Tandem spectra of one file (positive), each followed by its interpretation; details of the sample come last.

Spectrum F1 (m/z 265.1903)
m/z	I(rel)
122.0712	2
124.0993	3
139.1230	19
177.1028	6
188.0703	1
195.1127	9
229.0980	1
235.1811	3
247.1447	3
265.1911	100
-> Small ions: 139.1230 C8H15N2+. Ranked ion formulas (unconfirmed): C15H25N2O2+, score 0.46. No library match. RT 4.1 min.

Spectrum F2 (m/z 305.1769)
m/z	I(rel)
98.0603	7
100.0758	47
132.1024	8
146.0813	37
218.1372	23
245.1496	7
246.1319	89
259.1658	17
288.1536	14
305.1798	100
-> Small ions: 98.0603 C5H8NO+. No confident formula. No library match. RT 4.3 min.

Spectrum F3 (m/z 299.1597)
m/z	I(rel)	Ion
97.0282	2
110.0839	2
111.0918	16	C6H11N2+ loss of C8H12O5
136.0619	12
167.1180	2
209.1287	9	C11H17N2O2+ loss of C3H6O3
239.1393	76	C12H19N2O3+ loss of C2H4O2
267.1339	5	C13H19N2O4+ loss of CH4O
281.1497	3
299.1602	100	C14H23N2O5+ (precursor)
-> Ion formula probably C14H23N2O5+. (p = 0.58). RT 4.2 min.

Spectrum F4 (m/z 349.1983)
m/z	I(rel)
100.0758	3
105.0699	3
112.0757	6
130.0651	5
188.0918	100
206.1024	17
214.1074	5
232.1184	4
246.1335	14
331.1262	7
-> Small ions: 130.0651 C9H8N+. Ranked ion formulas (unconfirmed): C15H29N2O7+, score 0.12. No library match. RT 3.9 min.

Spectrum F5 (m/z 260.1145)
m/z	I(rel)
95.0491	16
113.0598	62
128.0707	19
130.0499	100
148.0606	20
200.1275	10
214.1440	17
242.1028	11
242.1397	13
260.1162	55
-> Ranked ion formulas (unconfirmed): C11H18NO6+, score 0.77. The first would be C11H17NO6 as [M+H]+. If C11H18NO6+: peaks explained: 242.1028 C11H16NO5+, 148.0606 C5H10NO4+, 130.0499 C5H8NO3+, 128.0707 C6H10NO2+, 113.0598 C6H9O2+, 95.0491 C6H7O+. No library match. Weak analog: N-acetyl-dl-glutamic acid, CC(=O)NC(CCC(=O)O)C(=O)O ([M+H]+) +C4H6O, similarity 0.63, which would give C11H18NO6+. RT 4.1 min.

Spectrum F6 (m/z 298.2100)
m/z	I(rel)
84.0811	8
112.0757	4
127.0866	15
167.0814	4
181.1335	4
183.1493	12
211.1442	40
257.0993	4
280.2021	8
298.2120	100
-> Small ions: 84.0811 C5H10N+. Often a marker: 84.0811 (lysine or pipecolate immonium); isomers are possible. Ranked ion formulas (unconfirmed): C13H29N3NaO3+, score 0.10. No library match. RT 3.9 min.

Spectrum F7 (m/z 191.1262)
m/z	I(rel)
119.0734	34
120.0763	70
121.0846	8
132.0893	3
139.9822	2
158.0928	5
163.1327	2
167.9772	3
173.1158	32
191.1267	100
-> Composition C12H16NO+; not identified further. The selected precursor is its M+1 isotope peak. RT 3.9 min.

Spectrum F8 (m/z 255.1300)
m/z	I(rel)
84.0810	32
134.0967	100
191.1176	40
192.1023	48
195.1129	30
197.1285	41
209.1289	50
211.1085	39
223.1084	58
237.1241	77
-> Small ions: 84.0810 C5H10N+. Often a marker: 84.0810 (lysine or pipecolate immonium); isomers are possible. No confident formula. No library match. RT 4.3 min.

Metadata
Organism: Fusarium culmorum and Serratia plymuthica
Instrument: Q-Exactive
Preparation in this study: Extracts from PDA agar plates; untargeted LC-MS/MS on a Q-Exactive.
Medium: PDA agar
Treatment: co-culture interaction zone
Study: Fusarium - Serratia Interaction
Keywords: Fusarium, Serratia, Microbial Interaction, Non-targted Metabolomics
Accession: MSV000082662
